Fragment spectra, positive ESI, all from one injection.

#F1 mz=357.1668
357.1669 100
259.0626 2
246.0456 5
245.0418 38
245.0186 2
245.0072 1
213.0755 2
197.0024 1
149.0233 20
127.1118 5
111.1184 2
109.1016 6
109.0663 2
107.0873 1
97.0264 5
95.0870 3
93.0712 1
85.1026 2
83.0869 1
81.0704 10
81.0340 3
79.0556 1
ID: Tentative composition C19H26NaO5+. Estimated probability 0.84. Elutes at 5.4 min.
Peaks: 357.1669 C19H26NaO5+ (precursor); 245.0418 C11H10NaO5+; 213.0755 C10H13O5+; 127.1118 C8H15O+; 109.1016 C8H13+; 97.0264 C3H6NaO2+; 81.0704 C6H9+; 81.0340 C5H5O+

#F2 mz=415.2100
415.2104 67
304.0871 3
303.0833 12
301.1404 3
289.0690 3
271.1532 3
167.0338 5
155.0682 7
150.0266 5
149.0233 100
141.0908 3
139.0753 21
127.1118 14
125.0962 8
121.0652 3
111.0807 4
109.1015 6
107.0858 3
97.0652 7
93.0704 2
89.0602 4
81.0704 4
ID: Tentative composition C22H32NaO6+. Estimated probability 0.57. Elutes at 5.5 min.
Peaks: 415.2104 C22H32NaO6+ (precursor); 303.0833 C14H16NaO6+; 167.0338 C8H7O4+; 155.0682 C6H12NaO3+; 139.0753 C8H11O2+; 127.1118 C8H15O+; 109.1015 C8H13+; 97.0652 C6H9O+; 81.0704 C6H9+

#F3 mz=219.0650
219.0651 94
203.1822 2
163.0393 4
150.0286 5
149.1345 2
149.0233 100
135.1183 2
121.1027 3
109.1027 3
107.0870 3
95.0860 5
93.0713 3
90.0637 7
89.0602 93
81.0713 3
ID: Tentative composition C12H11O4+. The call may need more than this one scan. Estimated probability 0.82. Elutes at 5.5 min.
Peaks: 219.0651 C12H11O4+ (precursor); 163.0393 C9H7O3+ (C3H4O lost)

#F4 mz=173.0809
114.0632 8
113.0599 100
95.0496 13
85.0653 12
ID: Likely formula C8H12O4 ([M+H]+, ion C8H13O4+). Estimated probability 0.84. Elutes at 5.4 min.
Peaks: 113.0599 C6H9O2+ (C2H4O2 lost); 95.0496 C6H7O+ (C2H6O3 lost); 85.0653 C5H9O+ (C3H4O3 lost)

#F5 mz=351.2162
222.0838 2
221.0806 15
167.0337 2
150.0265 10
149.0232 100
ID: [M+H]+ of C20H30O5; a weak lead is 2-O-(2-methoxyethyl) 1-O-nonyl benzene-1,2-dicarboxylate, CCCCCCCCCOC(=O)c1ccccc1C(=O)OCCOC or something close to it. Class: Benzene and substituted derivatives. Estimated probability 0.51. Elutes at 5.4 min.
Peaks: 221.0806 C12H13O4+

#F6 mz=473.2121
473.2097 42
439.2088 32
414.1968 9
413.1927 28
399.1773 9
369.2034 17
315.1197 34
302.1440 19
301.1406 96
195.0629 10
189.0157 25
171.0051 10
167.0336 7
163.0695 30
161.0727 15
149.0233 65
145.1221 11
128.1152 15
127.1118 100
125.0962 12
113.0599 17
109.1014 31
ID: Tentative composition C24H34NaO8+. Another ion of the same compound would help confirm this. Estimated probability 0.70. Elutes at 5.4 min.
Peaks: 473.2097 C24H34NaO8+ (precursor); 413.1927 C22H30NaO6+ (C2H4O2 lost); 399.1773 C21H28NaO6+ (C3H6O2 lost); 369.2034 C21H30NaO4+; 315.1197 C16H20NaO5+; 301.1406 C16H22NaO4+; 195.0629 C8H12NaO4+; 189.0157 C8H6NaO4+; 167.0336 C8H7O4+; 145.1221 C8H17O2+; 127.1118 C8H15O+; 113.0599 C6H9O2+; 109.1014 C8H13+

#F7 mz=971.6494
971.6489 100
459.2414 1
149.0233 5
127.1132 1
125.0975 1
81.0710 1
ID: Likely formula C47H96O18 ([M+Na]+, ion C47H96NaO18+). Another ion of the same compound would help confirm this. Estimated probability 0.88. Elutes at 5.5 min.
Peaks: 971.6489 C47H96NaO18+ (precursor); 459.2414 C19H39O12+

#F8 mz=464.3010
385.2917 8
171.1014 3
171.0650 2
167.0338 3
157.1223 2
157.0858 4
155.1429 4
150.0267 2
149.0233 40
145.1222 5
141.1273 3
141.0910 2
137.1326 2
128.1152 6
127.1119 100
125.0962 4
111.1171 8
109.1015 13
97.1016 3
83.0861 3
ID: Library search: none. Ranked ion formulas (unconfirmed): C26H42NO6+ 0.71. If C26H42NO6+: main product ions: 145.1222 C8H17O2+, 127.1119 C8H15O+, 111.1171 C8H15+, 109.1015 C8H13+. Elutes at 5.4 min.

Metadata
Study organism: Bike
Acquired on: Q Exactive
Preparation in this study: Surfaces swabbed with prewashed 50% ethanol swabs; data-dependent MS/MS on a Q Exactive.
Study design: The design has no defined comparison groups, and sample sites are only known from plate positions.
Extract: 50% ethanol swab
Material: swab of bike, helmet or lock surface
Setting: bike and helmet surfaces
Title: Wide MS Course Human Habitat Group 1
MassIVE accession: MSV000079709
